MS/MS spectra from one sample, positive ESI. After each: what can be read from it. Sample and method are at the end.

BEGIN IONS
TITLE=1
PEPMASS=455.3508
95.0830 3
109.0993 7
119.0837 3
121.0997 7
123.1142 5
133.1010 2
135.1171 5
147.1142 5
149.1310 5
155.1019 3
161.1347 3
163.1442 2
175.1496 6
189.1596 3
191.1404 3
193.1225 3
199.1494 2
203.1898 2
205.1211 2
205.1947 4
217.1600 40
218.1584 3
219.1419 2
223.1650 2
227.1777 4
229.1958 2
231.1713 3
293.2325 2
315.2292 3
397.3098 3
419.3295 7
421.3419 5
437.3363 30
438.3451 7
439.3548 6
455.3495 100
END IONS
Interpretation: Ion formula C30H47O3+; adduct and structure open. Retention 12.8 min.

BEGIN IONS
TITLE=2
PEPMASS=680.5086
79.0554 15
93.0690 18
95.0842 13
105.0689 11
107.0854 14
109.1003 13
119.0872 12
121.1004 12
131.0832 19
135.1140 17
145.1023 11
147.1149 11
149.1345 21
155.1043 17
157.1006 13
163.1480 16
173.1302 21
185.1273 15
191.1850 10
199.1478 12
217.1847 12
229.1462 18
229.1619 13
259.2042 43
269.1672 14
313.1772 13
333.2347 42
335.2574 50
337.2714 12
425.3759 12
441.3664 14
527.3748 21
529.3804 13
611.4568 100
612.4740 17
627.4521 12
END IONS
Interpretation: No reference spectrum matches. No formula scored well. Fragments with one fitting formula: 163.1480 C12H19+, 157.1006 C12H13+, 109.1003 C8H13+, 107.0854 C8H11+, 105.0689 C8H9+, 95.0842 C7H11+, 93.0690 C7H9+. Retention 12.7 min.

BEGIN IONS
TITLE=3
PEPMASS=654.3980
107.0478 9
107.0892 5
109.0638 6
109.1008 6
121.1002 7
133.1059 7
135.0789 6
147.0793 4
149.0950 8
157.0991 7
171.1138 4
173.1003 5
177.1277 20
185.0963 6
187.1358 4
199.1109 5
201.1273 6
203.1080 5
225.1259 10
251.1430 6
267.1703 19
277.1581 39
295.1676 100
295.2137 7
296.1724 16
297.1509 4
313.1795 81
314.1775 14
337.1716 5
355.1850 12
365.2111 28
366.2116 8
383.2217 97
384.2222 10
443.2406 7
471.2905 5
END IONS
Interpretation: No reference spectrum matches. No formula scored well. Fragments with one fitting formula: 109.1008 C8H13+. Retention 12.9 min.

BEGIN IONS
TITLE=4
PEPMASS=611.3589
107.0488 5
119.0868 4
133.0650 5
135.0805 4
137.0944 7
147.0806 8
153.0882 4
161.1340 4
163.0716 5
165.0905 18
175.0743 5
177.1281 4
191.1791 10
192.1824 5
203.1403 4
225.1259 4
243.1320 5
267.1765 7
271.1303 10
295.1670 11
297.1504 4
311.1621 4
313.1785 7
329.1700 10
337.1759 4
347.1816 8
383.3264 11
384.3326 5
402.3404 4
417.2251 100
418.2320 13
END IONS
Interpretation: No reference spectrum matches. No formula scored well. Fragments with one fitting formula: 165.0905 C10H13O2+, 107.0488 C7H7O+. Retention 12.8 min.

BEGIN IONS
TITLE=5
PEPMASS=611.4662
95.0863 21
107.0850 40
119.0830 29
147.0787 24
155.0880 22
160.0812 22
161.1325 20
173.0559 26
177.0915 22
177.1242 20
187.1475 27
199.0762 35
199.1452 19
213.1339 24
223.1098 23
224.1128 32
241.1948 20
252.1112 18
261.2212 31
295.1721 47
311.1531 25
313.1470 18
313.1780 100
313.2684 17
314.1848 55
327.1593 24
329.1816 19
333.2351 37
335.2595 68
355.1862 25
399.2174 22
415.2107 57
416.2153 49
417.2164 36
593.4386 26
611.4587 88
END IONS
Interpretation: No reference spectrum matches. No formula scored well. Fragments with one fitting formula: 107.0850 C8H11+. Retention 12.5 min.

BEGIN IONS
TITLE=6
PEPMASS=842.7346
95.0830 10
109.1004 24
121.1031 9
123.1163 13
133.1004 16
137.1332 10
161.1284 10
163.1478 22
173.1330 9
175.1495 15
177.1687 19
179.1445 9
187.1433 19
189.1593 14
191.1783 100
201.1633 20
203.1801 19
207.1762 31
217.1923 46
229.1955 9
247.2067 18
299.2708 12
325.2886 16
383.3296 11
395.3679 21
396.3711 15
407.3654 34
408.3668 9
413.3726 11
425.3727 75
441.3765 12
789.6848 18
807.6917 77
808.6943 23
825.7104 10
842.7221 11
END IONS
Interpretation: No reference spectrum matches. No formula scored well. Fragments with one fitting formula: 163.1478 C12H19+, 123.1163 C9H15+, 109.1004 C8H13+. Retention 12.6 min.

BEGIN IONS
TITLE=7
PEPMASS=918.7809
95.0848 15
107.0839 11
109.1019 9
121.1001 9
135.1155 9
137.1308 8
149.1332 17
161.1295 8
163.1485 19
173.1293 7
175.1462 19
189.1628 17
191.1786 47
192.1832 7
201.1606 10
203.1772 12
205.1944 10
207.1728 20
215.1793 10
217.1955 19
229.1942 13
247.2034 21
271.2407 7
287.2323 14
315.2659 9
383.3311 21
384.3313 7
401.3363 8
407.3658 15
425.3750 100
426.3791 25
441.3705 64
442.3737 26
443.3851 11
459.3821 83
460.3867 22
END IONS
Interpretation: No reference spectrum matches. No formula scored well. Fragments with one fitting formula: 135.1155 C10H15+, 95.0848 C7H11+. Retention 12.8 min.

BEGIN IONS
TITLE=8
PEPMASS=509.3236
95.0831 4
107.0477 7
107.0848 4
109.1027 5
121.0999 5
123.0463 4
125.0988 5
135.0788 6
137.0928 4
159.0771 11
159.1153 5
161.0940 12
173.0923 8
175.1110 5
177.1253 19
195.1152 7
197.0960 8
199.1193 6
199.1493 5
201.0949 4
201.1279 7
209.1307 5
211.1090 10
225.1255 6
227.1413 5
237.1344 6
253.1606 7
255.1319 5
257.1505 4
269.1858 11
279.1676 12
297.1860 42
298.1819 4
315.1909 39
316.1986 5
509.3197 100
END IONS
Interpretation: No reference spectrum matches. No formula scored well. Fragments with one fitting formula: 159.1153 C12H15+, 107.0848 C8H11+. Retention 12.5 min.

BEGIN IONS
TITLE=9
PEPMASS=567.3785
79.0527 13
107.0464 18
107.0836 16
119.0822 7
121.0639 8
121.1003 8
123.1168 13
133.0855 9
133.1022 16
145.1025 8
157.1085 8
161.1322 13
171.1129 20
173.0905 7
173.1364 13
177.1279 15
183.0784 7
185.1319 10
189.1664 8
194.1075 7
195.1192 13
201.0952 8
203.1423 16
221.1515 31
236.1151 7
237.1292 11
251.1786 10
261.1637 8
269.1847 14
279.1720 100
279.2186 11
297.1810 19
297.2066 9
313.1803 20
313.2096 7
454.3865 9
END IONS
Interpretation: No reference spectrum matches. No formula scored well. Fragments with one fitting formula: 173.0905 C7H13N2O3+, 123.1168 C9H15+. Retention 12.8 min.

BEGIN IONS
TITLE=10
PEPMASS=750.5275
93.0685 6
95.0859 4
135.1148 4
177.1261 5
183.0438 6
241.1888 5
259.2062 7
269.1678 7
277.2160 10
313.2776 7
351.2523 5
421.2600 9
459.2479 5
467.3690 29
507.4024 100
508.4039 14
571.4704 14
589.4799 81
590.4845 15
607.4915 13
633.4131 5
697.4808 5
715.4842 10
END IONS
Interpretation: Tentative composition C39H77NO10P+. Retention 12.7 min.

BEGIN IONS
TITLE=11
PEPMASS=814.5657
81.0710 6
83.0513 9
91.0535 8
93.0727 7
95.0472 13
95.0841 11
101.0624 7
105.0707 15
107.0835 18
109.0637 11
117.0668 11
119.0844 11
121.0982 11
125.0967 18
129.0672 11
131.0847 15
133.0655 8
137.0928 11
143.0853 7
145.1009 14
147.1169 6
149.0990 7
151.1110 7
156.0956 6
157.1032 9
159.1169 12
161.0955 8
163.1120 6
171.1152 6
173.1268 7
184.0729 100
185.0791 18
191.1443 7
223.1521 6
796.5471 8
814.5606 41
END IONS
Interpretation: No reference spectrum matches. No formula scored well. Fragments with one fitting formula: 171.1152 C13H15+, 151.1110 C10H15O+, 145.1009 C11H13+, 143.0853 C11H11+, 131.0847 C10H11+, 119.0844 C9H11+, 91.0535 C7H7+. Retention 12.5 min.

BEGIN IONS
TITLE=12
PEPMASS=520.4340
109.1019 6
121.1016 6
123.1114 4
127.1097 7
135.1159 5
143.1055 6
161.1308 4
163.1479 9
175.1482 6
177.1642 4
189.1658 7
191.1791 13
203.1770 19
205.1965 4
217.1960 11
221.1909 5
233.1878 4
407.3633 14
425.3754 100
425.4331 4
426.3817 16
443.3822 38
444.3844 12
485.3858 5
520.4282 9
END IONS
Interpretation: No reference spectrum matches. No formula scored well. Fragments with one fitting formula: 163.1479 C12H19+, 135.1159 C10H15+. Retention 12.7 min.

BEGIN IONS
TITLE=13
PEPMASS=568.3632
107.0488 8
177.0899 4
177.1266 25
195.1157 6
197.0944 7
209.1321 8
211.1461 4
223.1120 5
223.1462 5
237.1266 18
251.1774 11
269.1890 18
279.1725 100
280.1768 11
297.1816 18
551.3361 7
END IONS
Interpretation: Tentative composition C34H50NO6+. Retention 12.7 min.

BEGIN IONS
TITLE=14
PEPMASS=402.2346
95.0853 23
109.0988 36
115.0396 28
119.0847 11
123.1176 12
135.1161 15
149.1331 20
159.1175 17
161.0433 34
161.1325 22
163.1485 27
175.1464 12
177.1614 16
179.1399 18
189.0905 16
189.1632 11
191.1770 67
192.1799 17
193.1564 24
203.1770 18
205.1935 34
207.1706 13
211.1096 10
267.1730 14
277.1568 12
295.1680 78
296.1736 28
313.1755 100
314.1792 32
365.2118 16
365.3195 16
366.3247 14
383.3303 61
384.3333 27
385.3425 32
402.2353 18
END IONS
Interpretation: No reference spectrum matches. No formula scored well. Fragments with one fitting formula: 135.1161 C10H15+, 119.0847 C9H11+, 95.0853 C7H11+. Retention 12.6 min.

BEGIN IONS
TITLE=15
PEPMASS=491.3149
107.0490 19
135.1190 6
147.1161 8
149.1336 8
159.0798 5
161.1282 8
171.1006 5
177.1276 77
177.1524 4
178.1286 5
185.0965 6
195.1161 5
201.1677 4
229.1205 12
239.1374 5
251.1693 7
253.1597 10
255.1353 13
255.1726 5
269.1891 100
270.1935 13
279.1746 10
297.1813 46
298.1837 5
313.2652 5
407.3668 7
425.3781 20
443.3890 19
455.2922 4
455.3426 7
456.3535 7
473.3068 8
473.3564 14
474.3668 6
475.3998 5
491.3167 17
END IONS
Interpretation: Tentative composition C32H43O4+. Retention 12.6 min.

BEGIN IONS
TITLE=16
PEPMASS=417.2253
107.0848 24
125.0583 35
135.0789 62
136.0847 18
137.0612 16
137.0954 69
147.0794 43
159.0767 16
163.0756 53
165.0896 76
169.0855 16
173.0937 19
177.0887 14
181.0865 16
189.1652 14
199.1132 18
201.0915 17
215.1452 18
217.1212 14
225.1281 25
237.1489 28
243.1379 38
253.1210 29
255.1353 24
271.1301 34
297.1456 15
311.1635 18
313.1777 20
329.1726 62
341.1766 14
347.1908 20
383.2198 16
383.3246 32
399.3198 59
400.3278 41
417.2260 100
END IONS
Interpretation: Tentative composition C24H33O6+. Retention 12.7 min.

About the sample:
Organism: Euphorbia amygdaloides
Instrument: Maxis II q-TOF
Study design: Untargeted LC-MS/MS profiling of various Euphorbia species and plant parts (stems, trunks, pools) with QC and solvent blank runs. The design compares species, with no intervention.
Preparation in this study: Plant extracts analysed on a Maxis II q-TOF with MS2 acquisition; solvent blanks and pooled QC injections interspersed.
Project: Various plant parts
Tags: Euphorbia, LC-MS
